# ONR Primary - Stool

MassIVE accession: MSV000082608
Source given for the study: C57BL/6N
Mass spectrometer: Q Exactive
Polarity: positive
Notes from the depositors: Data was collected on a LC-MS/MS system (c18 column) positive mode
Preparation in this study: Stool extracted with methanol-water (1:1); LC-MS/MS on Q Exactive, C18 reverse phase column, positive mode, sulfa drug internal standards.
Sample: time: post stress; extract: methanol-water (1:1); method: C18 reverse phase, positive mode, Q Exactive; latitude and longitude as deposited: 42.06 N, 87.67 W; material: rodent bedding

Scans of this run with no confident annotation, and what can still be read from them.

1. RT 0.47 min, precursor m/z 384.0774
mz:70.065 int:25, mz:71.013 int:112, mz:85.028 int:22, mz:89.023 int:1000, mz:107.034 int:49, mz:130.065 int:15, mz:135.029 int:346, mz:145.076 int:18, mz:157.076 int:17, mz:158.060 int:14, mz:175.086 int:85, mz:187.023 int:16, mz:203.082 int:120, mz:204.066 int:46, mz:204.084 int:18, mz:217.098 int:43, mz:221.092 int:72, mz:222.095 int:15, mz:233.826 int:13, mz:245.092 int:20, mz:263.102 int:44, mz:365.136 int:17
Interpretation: By mass alone: 89.023 C3H5O3+, 71.013 C3H3O2+.

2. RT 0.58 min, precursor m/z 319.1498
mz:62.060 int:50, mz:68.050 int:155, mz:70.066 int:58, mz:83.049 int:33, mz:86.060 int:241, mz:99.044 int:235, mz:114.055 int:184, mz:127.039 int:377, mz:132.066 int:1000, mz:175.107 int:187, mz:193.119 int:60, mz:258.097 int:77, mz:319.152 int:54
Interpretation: Likely formula C13H22N2O7 ([M+H]+, ion C13H23N2O7+). Confidence 0.74.
Ranked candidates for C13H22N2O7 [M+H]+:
- CC(=CC(=O)N(O)CCCC(C(=O)O)[N+](C)(C)[O-])CC(=O)O (in silico) 18%
- not listed 82%
Assigned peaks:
- 62.060 C2H8NO+
- 68.050 C4H6N+
- 70.066 C4H8N+
- 86.060 C4H8NO+
- 99.044 C5H7O2+
- 114.055 C5H8NO2+
- 127.039 C6H7O3+
- 132.066 C5H10NO3+
- 175.107 C7H15N2O3+
- 193.119 C7H17N2O4+
- 258.097 C11H16NO6+ (loss of C2H7NO)
- 319.152 precursor

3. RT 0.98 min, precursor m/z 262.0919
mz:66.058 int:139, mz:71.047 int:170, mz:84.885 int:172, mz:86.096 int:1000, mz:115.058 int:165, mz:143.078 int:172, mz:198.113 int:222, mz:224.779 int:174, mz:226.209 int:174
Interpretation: By mass alone: 86.096 C5H12N+. Commonly read as 86.096 (leucine or isoleucine immonium), though other structures fit. Ranked ion formulas (unconfirmed): C10H16NO7+ (score 0.22, explains 34%).

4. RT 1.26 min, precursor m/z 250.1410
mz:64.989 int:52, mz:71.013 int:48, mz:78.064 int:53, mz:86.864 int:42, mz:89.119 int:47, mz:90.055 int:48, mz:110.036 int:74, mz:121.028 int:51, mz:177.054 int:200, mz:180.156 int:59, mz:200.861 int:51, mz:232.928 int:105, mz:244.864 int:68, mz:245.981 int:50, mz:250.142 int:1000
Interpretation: By mass alone: 90.055 C3H8NO2+, 71.013 C3H3O2+.

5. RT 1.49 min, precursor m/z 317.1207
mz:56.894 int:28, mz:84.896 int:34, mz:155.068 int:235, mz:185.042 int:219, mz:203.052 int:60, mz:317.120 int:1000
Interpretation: Likely formula C12H22O8 ([M+Na]+, ion C12H22NaO8+). Confidence 0.74.
Ranked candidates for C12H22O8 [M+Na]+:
- CC(CCC(=O)O)COC1OC(CO)C(O)C(O)C1O 9%
- CC1OCCC(OC2OC(CO)C(O)C(O)C2O)C1O 9%
- CC(C)(C)C(O)C(=O)OC1OC(CO)C(O)C(O)C1O (in silico) 7%
- not listed 75%
Assigned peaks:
- 155.068 C6H12NaO3+
- 185.042 C6H10NaO5+
- 203.052 C6H12NaO6+
- 317.120 precursor

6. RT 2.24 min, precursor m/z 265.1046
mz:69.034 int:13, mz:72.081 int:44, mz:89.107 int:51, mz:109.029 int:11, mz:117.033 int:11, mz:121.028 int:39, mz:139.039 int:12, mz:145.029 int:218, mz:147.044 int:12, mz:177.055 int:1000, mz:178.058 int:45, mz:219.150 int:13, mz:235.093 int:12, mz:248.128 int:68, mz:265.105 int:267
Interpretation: Ion formula probably C12H18NaO5+. This ion alone may not settle the call. Confidence 0.75.
Assigned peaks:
- 145.029 C9H5O2+
- 177.055 C10H9O3+ (loss of C2H9NaO2)
- 265.105 precursor

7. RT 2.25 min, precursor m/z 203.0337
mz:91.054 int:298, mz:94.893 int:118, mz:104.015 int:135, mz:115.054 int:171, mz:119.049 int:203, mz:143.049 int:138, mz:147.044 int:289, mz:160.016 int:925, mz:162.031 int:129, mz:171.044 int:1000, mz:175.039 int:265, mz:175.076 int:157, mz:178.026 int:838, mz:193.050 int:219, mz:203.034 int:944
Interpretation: The ion is C11H7O4+. Confidence 1.00.
Assigned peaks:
- 115.054 C9H7+ (loss of C2O4)
- 119.049 C8H7O+ (loss of C3O3)
- 147.044 C9H7O2+ (loss of C2O2)
- 162.031 C9H6O3+•
- 175.039 C10H7O3+ (loss of CO)
- 178.026 C9H6O4+•
- 203.034 precursor

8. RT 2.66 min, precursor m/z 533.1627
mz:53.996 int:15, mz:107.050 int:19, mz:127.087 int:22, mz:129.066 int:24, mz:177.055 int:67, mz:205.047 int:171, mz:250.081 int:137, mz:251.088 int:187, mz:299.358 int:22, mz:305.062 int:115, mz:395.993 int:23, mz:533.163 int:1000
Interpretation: Likely formula C24H30O12 ([M+Na]+, ion C24H30NaO12+). Confidence 0.97.
Assigned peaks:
- 107.050 C7H7O+
- 177.055 C10H9O3+
- 205.047 C9H10NaO4+
- 250.081 C11H15NaO5+•
- 305.062 C13H14NaO7+
- 533.163 precursor

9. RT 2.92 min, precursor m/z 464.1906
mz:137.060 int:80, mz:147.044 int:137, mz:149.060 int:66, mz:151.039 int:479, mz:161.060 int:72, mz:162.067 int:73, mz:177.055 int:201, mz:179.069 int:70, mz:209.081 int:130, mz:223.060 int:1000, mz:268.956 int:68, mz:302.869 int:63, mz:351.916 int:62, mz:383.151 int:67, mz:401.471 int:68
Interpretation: Ion formula probably C23H30NO9+. Confidence 0.74.
Assigned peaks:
- 137.060 C8H9O2+
- 147.044 C9H7O2+
- 149.060 C9H9O2+
- 151.039 C8H7O3+
- 161.060 C10H9O2+
- 177.055 C10H9O3+
- 209.081 C11H13O4+
- 223.060 C11H11O5+

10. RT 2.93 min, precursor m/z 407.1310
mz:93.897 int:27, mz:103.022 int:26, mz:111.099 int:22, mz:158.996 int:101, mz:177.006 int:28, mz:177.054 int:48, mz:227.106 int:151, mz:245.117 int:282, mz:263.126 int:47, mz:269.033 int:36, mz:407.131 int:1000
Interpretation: Ion formula probably C18H24NaO9+. This scan alone may not settle the call. Confidence 0.75.
Assigned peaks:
- 177.054 C10H9O3+
- 227.106 C15H15O2+
- 245.117 C15H17O3+
- 407.131 precursor

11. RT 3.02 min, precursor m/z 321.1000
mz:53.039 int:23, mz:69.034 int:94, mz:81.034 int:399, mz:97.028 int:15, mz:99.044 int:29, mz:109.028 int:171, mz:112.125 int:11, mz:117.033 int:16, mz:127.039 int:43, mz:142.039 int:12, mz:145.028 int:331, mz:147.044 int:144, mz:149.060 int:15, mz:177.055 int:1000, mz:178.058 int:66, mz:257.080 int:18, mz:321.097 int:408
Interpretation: Ranked ion formulas (unconfirmed): C13H21O7S+ (score 0.52, explains 87%); C16H18ClN2O3+ (score 0.13, explains 87%). The first would be C13H20O7S as [M+H]+. If C13H21O7S+: fragment formulas: 177.055 C10H9O3+, 147.044 C9H7O2+, 145.028 C9H5O2+, 127.039 C6H7O3+, 109.028 C6H5O2+, 81.034 C5H5O+, 69.034 C4H5O+.

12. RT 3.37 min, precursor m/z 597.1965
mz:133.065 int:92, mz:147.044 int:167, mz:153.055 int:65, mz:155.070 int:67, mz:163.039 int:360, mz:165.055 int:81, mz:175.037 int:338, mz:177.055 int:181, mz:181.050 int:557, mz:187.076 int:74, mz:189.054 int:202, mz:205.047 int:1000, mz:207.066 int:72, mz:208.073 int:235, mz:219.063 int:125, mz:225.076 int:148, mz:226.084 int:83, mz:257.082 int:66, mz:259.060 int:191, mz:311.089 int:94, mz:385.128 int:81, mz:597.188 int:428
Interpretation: By mass alone: 155.070 C8H11O3+, 153.055 C8H9O3+.

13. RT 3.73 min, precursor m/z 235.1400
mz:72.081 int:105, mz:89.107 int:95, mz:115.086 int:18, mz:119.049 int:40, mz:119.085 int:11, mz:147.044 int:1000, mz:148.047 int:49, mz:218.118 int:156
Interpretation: By mass alone: 89.107 C4H13N2+, 72.081 C4H10N+.

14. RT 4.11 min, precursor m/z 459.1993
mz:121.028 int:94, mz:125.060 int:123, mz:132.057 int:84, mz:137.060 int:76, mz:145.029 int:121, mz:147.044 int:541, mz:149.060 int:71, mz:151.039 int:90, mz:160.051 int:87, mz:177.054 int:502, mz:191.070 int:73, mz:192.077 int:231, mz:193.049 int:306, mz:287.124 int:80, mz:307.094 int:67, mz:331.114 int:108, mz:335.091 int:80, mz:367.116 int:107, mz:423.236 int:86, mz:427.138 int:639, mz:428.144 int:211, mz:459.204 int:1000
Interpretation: By mass alone: 137.060 C8H9O2+, 125.060 C7H9O2+.

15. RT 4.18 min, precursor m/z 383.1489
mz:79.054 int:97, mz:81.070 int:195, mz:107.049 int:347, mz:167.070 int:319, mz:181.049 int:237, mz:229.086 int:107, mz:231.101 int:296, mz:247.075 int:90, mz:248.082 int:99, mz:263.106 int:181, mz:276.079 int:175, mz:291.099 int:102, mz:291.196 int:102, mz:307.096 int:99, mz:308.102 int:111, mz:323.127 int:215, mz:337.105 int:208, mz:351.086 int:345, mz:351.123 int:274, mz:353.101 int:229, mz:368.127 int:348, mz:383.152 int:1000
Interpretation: Precursor loses CH4O to 351.123, C2H4O2 to 323.127. By mass alone: 107.049 C7H7O+, 81.070 C6H9+, 79.054 C6H7+.

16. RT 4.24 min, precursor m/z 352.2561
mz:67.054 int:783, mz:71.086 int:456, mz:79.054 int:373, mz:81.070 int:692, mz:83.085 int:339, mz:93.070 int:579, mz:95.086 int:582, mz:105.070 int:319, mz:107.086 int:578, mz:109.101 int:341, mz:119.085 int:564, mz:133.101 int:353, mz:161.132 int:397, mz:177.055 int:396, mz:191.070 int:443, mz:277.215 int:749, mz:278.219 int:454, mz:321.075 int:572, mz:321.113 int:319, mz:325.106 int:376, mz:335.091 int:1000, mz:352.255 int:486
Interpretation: By mass alone: 133.101 C10H13+, 119.085 C9H11+, 109.101 C8H13+, 107.086 C8H11+, 105.070 C8H9+, 95.086 C7H11+, 93.070 C7H9+, 83.085 C6H11+, 81.070 C6H9+, 79.054 C6H7+, 71.086 C5H11+, 67.054 C5H7+.

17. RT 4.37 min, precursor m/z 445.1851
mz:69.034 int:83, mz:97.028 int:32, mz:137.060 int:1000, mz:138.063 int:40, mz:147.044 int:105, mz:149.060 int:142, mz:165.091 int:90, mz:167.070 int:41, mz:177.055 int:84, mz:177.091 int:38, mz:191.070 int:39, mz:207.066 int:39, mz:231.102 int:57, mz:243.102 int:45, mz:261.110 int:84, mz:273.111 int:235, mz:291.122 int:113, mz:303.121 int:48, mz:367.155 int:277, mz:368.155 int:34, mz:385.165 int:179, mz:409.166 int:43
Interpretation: Ion formula probably C24H29O8+. Confidence 0.57.
Assigned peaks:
- 69.034 C4H5O+
- 137.060 C8H9O2+
- 147.044 C9H7O2+
- 149.060 C9H9O2+
- 165.091 C10H13O2+
- 167.070 C9H11O3+
- 177.055 C10H9O3+
- 231.102 C14H15O3+
- 243.102 C15H15O3+
- 273.111 C16H17O4+
- 291.122 C16H19O5+
- 367.155 C22H23O5+ (loss of C2H6O3)
- 385.165 C22H25O6+ (loss of C2H4O2)

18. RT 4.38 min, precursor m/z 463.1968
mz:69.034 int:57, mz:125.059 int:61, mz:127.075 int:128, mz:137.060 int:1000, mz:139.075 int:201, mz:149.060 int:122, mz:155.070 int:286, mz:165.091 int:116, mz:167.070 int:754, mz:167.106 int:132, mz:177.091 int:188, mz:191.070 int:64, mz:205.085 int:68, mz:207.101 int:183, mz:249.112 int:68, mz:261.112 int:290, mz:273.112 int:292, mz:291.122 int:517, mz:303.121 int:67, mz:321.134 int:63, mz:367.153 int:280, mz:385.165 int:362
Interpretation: Ion formula probably C24H31O9+. Confidence 0.55.
Assigned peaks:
- 69.034 C4H5O+
- 125.059 C7H9O2+
- 127.075 C7H11O2+
- 137.060 C8H9O2+
- 139.075 C8H11O2+
- 149.060 C9H9O2+
- 155.070 C8H11O3+
- 165.091 C10H13O2+
- 167.070 C9H11O3+
- 167.106 C10H15O2+
- 177.091 C11H13O2+
- 191.070 C11H11O3+
- 205.085 C12H13O3+
- 207.101 C12H15O3+
- 249.112 C14H17O4+
- 261.112 C15H17O4+
- 273.112 C16H17O4+
- 291.122 C16H19O5+
- 303.121 C17H19O5+
- 321.134 C17H21O6+
- 367.153 C22H23O5+ (loss of C2H8O4)
- 385.165 C22H25O6+ (loss of C2H6O3)

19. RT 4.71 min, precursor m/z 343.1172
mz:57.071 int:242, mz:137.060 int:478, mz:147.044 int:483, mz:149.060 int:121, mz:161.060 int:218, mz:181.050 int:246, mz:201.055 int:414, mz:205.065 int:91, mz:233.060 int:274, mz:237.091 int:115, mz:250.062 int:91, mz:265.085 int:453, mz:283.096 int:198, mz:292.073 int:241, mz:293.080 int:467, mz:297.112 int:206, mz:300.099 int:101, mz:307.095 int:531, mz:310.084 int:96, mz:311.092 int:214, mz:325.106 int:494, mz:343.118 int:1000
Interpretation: Likely formula C19H18O6 ([M+H]+, ion C19H19O6+). Confidence 0.78.
Ranked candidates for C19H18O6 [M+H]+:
- Decarboxylated 8,5'-diferulic acid, COc1cc(C=Cc2cc(C=CC(=O)O)cc(OC)c2O)ccc1O 11%
- COc1cc(C=Cc2cc(O)c(OC)cc2C=CC(=O)O)ccc1O 8%
- COC(=O)C1C(c2ccc(O)cc2)C(C(=O)O)C1c1ccc(O)cc1 4%
- COc1cc(O)c(C=CC(=O)O)c(C=Cc2ccc(OC)c(O)c2)c1 3%
- not listed 74%
Assigned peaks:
- 57.071 C4H9+
- 137.060 C8H9O2+
- 147.044 C9H7O2+
- 149.060 C9H9O2+
- 161.060 C10H9O2+
- 181.050 C9H9O4+
- 201.055 C12H9O3+
- 205.065 C15H9O+
- 233.060 C16H9O2+
- 237.091 C16H13O2+
- 250.062 C16H10O3+•
- 265.085 C17H13O3+ (loss of C2H6O3)
- 283.096 C17H15O4+ (loss of C2H4O2)
- 292.073 C18H12O4+•
- 293.080 C18H13O4+ (loss of CH6O2)
- 297.112 C18H17O4+ (loss of CH2O2)
- 300.099 C17H16O5+•
- 310.084 C18H14O5+•
- 311.092 C18H15O5+ (loss of CH4O)
- 325.106 C19H17O5+ (loss of H2O)
- 343.118 precursor

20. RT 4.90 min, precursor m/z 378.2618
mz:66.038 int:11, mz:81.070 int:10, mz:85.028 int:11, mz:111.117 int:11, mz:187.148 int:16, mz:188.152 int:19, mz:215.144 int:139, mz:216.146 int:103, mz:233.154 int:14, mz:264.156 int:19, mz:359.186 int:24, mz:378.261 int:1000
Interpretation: Ion formula probably C20H37NNaO4+. This ion alone may not settle the call.

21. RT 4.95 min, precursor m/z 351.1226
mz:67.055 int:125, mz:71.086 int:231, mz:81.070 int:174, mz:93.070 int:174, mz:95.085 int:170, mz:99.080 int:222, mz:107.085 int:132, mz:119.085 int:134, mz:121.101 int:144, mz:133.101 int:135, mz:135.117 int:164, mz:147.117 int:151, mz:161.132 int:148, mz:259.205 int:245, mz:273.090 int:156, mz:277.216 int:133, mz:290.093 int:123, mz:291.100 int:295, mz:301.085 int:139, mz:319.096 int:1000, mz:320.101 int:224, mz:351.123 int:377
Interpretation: Ion formula probably C21H19O5+. Confidence 0.71.
Assigned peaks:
- 67.055 C5H7+
- 71.086 C5H11+
- 81.070 C6H9+
- 93.070 C7H9+
- 95.085 C7H11+
- 99.080 C6H11O+
- 107.085 C8H11+
- 119.085 C9H11+
- 121.101 C9H13+
- 133.101 C10H13+
- 273.090 C19H13O2+ (loss of C2H6O3)
- 290.093 C19H14O3+•
- 291.100 C19H15O3+ (loss of C2H4O2)
- 301.085 C20H13O3+ (loss of CH6O2)
- 319.096 C20H15O4+ (loss of CH4O)
- 351.123 precursor

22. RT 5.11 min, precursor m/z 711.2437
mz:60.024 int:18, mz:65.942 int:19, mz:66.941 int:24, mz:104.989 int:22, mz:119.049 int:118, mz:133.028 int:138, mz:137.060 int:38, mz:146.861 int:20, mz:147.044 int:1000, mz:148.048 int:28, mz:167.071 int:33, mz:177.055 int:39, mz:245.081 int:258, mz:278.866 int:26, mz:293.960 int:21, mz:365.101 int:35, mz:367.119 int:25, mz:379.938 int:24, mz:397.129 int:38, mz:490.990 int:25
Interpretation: Ranked ion formulas (unconfirmed): C26H44N2NaO19+ (score 0.12, explains 79%).
